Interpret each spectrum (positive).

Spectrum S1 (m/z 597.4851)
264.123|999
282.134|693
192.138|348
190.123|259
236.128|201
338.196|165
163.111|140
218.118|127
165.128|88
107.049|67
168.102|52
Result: Tentative composition C34H65N2O6+. This ion alone may not settle the call. (p = 0.52). Retention 6.1 min.
Fragment ions: m/z 282.134 C14H20NO5+ | m/z 264.123 C14H18NO4+ | m/z 236.128 C13H18NO3+ | m/z 218.118 C13H16NO2+ | m/z 192.138 C12H18NO+ | m/z 190.123 C12H16NO+ | m/z 168.102 C9H14NO2+ | m/z 165.128 C11H17O+ | m/z 163.111 C11H15O+ | m/z 107.049 C7H7O+

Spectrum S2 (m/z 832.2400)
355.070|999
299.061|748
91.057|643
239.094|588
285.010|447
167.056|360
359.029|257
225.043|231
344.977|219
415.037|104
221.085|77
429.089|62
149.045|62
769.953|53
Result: Likely siloxane background ion. (p = 0.95). Retention 6.2 min.

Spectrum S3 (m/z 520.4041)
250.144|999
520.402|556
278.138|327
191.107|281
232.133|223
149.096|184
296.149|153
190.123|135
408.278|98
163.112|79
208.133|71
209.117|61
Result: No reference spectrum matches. Formula candidates: C28H58NO5S+ (score 0.20, explains 88%). By mass alone: 163.112 C11H15O+, 149.096 C10H13O+. Retention 6.2 min.

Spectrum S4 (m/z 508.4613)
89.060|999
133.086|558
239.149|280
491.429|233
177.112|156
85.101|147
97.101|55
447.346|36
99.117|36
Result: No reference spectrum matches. No formula scored well. By mass alone: 133.086 C6H13O3+, 97.101 C7H13+, 89.060 C4H9O2+, 85.101 C6H13+. Often a marker: 133.086 (polyethylene glycol unit), 89.060 (polyethylene glycol unit); isomers are possible. Retention 6.2 min.

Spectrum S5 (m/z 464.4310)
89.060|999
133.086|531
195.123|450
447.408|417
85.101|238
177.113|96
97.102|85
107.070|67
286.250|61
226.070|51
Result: Tentatively 2-[2-[2-(2-octadecoxyethoxy)ethoxy]ethoxy]ethanol, CCCCCCCCCCCCCCCCCCOCCOCCOCCOCCO or a related isomer (C26H54O5, [M+NH4]+). Likely class: Organooxygen compounds. (p = 0.69). Retention 6.2 min.
Fragment ions: m/z 195.123 C8H19O5+ | m/z 107.070 C4H11O3+ | m/z 97.102 C7H13+ | m/z 85.101 C6H13+
Chance of each structure for C26H54O5 [M+NH4]+: 0.69 2-[2-[2-(2-octadecoxyethoxy)ethoxy]ethoxy]ethanol, CCCCCCCCCCCCCCCCCCOCCOCCOCCOCCO | 0.31 none of these

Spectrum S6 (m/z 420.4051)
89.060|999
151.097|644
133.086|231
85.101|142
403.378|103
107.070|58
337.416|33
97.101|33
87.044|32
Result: Tentatively 2-[2-(2-octadecoxyethoxy)ethoxy]ethanol, CCCCCCCCCCCCCCCCCCOCCOCCOCCO or a related isomer (C24H50O4, [M+NH4]+). Likely class: Organooxygen compounds. (p = 0.66). Retention 6.2 min.
Fragment ions: m/z 403.378 C24H51O4+ (NH3 lost) | m/z 151.097 C6H15O4+ | m/z 107.070 C4H11O3+ | m/z 85.101 C6H13+
Chance of each structure for C24H50O4 [M+NH4]+: 0.66 2-[2-(2-octadecoxyethoxy)ethoxy]ethanol, CCCCCCCCCCCCCCCCCCOCCOCCOCCO | 0.03 CC(C)CCCCCCCCCCCCCCCOCCOCCOCCO (in silico) | 0.31 none of these

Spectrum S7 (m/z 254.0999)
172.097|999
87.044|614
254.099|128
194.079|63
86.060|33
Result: [M+Na]+ of C10H17NO5; best candidate, uncertain: 2-[acetyl(2-acetyloxyethyl)amino]ethyl acetate, CC(=O)OCCN(CCOC(C)=O)C(C)=O. Likely class: Carboxylic acids and derivatives. (p = 0.65). Retention 6.3 min.
Fragment ions: m/z 254.099 precursor | m/z 194.079 C8H13NNaO3+ (C2H4O2 lost) | m/z 172.097 C8H14NO3+ (C2H3NaO2 lost) | m/z 87.044 C4H7O2+
Chance of each structure for C10H17NO5 [M+Na]+: 0.65 2-[acetyl(2-acetyloxyethyl)amino]ethyl acetate, CC(=O)OCCN(CCOC(C)=O)C(C)=O | 0.35 none of these

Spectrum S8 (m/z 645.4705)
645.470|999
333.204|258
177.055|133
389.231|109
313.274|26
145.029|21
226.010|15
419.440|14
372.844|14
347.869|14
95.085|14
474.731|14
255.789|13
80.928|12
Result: Tentative composition C37H66NaO7+. Retention 6.3 min.
Fragment ions: m/z 645.470 precursor | m/z 389.231 C21H34NaO5+ | m/z 333.204 C18H30NaO4+ | m/z 313.274 C19H37O3+ | m/z 177.055 C10H9O3+ | m/z 145.029 C9H5O2+ | m/z 95.085 C7H11+

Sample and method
Sample origin: Zea mays, Bacillus subtilis
Acquired on: Q-Exactive
Preparation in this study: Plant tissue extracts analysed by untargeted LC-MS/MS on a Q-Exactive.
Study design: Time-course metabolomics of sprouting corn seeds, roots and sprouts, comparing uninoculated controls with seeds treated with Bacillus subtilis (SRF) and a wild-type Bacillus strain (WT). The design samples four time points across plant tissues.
Time: time point T4
Material: sprout
Title: Corn Time Laps II
